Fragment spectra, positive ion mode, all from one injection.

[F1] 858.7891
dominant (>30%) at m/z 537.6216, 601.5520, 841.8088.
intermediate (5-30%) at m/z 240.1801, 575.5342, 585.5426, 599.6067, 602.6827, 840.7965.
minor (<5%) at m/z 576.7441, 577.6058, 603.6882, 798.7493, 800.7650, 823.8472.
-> Tentative composition C55H104NO5+. This scan alone may not settle the call. It comes off at 4286 s.

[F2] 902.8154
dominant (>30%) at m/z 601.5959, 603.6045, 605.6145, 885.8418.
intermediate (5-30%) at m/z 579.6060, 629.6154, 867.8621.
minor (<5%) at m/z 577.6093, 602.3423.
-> Ion formula C57H108NO6+; adduct and structure open. This scan alone may not settle the call. It comes off at 4281 s.

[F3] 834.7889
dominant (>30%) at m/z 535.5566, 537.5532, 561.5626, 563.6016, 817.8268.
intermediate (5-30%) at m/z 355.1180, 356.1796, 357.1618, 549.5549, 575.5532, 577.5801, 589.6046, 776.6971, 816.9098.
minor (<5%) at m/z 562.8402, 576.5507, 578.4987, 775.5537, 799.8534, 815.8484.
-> Tentative composition C53H104NO5+. This scan alone may not settle the call. It comes off at 4288 s.

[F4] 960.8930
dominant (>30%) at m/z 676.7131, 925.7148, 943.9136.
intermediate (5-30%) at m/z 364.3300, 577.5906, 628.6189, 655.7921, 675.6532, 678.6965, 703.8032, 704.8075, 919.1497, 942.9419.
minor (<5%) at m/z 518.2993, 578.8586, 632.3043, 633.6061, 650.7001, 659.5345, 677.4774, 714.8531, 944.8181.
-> Tentative composition C61H118NO6+. It comes off at 4298 s.

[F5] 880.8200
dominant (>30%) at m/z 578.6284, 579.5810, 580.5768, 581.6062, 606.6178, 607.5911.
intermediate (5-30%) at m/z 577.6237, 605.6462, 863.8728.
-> Tentative composition C55H108NO6+. The selected precursor is its M+2 isotope peak. It comes off at 4311 s.

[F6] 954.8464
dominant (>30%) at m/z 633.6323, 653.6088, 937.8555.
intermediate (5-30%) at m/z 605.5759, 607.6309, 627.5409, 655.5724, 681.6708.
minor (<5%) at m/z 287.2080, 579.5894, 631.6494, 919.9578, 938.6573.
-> Ion formula C61H112NO6+; adduct and structure open. Likely class: Glycerolipids. (p = 1.00). It comes off at 4297 s.
Fragment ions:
- 653.6088 C41H81O5+
- 633.6323 C46H81+

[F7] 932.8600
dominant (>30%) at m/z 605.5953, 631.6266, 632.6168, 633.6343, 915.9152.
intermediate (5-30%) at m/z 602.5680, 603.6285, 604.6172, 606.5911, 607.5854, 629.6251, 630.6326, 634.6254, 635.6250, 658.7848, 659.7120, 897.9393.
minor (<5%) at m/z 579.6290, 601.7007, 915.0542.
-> Tentative composition C59H114NO6+. This scan alone may not settle the call. It comes off at 4311 s.

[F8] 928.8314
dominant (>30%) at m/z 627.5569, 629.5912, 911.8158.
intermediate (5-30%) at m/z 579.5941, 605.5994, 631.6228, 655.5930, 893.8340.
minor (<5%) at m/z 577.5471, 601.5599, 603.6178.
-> Tentative composition C59H110NO6+. This scan alone may not settle the call. It comes off at 4282 s.

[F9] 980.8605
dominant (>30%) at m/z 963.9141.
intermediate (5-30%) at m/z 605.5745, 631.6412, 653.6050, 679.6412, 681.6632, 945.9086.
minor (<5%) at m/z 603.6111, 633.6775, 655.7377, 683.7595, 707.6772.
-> Tentative composition C63H114NO6+. Some main peaks are unassigned, so the spectrum may be mixed. It comes off at 4288 s.

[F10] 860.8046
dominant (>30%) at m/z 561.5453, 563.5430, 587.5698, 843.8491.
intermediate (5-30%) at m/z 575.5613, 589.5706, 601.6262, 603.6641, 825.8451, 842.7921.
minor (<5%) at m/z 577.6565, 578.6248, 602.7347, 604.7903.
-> Tentative composition C55H106NO5+. Some main peaks are unassigned, so the spectrum may be mixed. It comes off at 4291 s.

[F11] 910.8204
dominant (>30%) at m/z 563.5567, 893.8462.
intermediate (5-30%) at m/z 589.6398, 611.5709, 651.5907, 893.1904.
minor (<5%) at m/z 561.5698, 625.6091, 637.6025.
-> Tentative composition C59H108NO5+. This scan alone may not settle the call. Some main peaks are unassigned, so the spectrum may be mixed. It comes off at 4283 s.

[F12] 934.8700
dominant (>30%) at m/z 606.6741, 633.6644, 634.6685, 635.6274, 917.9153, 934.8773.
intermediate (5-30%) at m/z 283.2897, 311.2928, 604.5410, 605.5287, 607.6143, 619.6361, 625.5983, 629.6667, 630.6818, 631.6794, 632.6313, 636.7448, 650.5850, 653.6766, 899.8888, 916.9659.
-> Tentative composition C59H114NO6+. The selected precursor is its M+2 isotope peak. It comes off at 4303 s.

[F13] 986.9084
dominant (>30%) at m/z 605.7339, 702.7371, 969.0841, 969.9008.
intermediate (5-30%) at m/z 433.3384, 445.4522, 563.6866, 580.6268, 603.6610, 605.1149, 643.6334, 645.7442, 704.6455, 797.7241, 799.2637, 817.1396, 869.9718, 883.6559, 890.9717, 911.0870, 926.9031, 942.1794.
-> Tentative composition C63H120NO6+. It comes off at 4300 s.

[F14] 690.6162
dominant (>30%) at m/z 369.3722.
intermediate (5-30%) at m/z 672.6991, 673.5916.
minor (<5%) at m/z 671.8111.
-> A weak lead: CE 20:4, C47H76O2, [M+NH4]+. (p = 0.52). It comes off at 4294 s.
Fragment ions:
- 673.5916 C47H77O2+
- 369.3722 C24H49O2+

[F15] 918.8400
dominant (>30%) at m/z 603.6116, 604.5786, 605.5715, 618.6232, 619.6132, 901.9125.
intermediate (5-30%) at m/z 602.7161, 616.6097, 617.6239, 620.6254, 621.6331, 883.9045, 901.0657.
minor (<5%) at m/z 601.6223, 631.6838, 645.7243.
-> Tentative composition C58H110NO6+. The selected precursor is its M+2 isotope peak. It comes off at 4285 s.

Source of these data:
Organism or sample type: Mus musculus
Instrument: LTQ Orbitrap Velos
Preparation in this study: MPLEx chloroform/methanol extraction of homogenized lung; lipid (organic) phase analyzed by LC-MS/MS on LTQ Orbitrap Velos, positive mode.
Sample: method: lipidomics LC-MS/MS positive mode, LTQ Orbitrap Velos; time: 2 days; material: lung
Project: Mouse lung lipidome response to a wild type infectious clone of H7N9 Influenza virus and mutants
Keywords: omics, lipidomics, H7N9
MassIVE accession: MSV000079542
